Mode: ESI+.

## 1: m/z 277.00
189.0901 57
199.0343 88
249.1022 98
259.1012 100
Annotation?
Likely inorganic or metal-containing ion. A better scan would help confirm this. Estimated probability 0.78. It comes off at 579 s.

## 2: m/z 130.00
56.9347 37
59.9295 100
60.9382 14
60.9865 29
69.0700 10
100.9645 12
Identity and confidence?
Likely inorganic or metal-containing ion. Estimated probability 0.80. It comes off at 579 s.

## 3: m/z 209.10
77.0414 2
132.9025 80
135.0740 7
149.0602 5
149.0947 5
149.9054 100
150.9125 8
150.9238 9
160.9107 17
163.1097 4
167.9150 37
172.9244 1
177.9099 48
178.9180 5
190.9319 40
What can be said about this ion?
Likely inorganic or metal-containing ion. Estimated probability 0.80. It comes off at 580 s.

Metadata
Organism or sample type: Mus musculus
Instrument: ABI Sciex 5600 TripleTOF
Material: serum
Genotype: Ahr heterozygous (Ahr+/-)
Treatment: none (chow diet)
Run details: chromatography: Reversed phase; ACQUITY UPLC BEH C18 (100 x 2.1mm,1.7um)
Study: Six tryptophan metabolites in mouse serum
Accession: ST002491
